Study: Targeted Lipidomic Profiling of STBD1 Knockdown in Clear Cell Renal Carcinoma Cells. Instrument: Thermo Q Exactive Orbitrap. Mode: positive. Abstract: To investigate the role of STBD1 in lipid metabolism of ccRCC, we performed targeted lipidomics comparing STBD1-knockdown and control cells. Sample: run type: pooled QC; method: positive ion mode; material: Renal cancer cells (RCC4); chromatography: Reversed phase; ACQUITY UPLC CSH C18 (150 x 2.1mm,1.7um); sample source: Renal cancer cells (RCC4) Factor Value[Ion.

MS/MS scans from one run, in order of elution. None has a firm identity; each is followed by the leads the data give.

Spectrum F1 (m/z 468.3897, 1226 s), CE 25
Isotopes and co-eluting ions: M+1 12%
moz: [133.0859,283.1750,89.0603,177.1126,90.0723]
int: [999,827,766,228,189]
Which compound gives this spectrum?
Likely formula C24H50O7 ([M+NH4]+, ion C24H54NO7+). Likely class: Organooxygen compounds. Confidence 0.77.
Possible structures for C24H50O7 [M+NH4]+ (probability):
Hexaethylene glycol monododecyl ether, CCCCCCCCCCCCOCCOCCOCCOCCOCCOCCO (0.14)
CCCCCCCCCCC(C)OCCOCCOCCOCCOCCOCCO (in silico) (0.10)
CC(C)CC(C)CC(CC(C)C)OCCOCCOCCOCCOCCOCCO (0.05)
not listed (0.71)

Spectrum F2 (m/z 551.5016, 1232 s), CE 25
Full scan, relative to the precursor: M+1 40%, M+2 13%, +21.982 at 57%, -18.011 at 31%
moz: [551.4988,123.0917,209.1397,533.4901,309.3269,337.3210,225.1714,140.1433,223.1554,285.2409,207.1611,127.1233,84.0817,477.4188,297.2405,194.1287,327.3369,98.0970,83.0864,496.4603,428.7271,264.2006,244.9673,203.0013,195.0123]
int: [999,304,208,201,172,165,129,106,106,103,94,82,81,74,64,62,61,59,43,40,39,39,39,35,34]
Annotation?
By mass alone: 127.1233 C7H15N2+, 123.0917 C7H11N2+, 98.0970 C6H12N+, 84.0817 C5H10N+, 83.0864 C6H11+. Possible markers: 84.0817 (lysine or pipecolate immonium).

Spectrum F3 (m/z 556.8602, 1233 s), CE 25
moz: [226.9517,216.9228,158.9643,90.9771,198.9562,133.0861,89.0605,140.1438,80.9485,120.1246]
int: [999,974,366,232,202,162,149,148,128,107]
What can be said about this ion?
Likely inorganic or metal-containing ion. Confidence 0.80.

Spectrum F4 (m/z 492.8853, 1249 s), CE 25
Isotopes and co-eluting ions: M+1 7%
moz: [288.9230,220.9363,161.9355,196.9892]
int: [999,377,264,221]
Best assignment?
Likely inorganic or metal-containing ion. Confidence 0.65.

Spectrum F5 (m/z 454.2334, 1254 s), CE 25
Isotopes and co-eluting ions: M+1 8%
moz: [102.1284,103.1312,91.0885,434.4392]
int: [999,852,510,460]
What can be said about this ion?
Tentative composition C25H32N3O5+. Much of the strong signal is not assigned to this ion.

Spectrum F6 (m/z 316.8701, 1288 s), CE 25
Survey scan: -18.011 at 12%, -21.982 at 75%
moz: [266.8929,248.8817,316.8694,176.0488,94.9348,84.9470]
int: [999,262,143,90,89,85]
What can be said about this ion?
Likely inorganic or metal-containing ion. Confidence 0.65.

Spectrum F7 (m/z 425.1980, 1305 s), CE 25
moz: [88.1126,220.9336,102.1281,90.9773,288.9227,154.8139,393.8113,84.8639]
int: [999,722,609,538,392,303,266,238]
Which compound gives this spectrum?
By mass alone: 102.1281 C6H16N+, 88.1126 C5H14N+. The spectrum may be mixed.

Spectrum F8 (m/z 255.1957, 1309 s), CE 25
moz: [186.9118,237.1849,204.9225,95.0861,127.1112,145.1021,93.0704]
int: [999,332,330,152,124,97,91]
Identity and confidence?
Tentative composition C15H27O3+. A better scan would help confirm this. Much of the strong signal is not assigned to this ion. The spectrum may be mixed.

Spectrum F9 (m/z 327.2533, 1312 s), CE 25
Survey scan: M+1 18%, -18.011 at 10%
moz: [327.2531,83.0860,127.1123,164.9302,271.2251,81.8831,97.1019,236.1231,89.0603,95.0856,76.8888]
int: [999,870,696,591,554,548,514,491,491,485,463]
ann: ["C19H35O4+ precursor","C6H11+","C8H15O+",null,null,null,"C7H13+",null,null,"C7H11+",null]
What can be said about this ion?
Tentative composition C19H35O4+. Confidence 0.71.

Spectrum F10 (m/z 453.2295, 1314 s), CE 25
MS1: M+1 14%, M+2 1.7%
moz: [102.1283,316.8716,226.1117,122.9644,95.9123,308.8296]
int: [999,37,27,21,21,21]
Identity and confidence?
By mass alone: 102.1283 C6H16N+.

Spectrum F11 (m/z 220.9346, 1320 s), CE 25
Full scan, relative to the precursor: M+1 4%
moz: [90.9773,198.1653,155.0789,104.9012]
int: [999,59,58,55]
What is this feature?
Likely inorganic or metal-containing ion. Confidence 0.65.

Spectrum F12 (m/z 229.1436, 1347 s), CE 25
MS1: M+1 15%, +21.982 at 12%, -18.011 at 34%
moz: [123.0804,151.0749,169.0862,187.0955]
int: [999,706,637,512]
ann: ["C8H11O+",null,"C9H13O3+ loss of C3H8O",null]
Which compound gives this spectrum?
Likely formula C12H20O4 ([M+H]+, ion C12H21O4+). Confidence 0.89.

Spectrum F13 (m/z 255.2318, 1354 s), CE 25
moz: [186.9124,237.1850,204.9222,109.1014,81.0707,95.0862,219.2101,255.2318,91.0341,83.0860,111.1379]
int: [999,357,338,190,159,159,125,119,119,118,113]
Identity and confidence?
Tentative composition C16H31O2+. Much of the strong signal is not assigned to this ion. The spectrum may be mixed.

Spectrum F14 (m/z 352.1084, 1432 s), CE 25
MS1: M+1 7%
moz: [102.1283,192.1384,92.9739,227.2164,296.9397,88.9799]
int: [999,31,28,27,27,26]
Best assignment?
By mass alone: 102.1283 C6H16N+. Tentative formulas, best first: C19H20ClNNaO2+, score 0.86. Top candidate: [M+Na]+ of C19H20ClNO2.

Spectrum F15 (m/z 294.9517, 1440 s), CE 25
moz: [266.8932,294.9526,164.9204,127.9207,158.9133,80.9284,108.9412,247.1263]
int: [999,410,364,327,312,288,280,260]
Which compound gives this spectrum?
Likely inorganic or metal-containing ion. Confidence 0.65. The spectrum may be mixed.
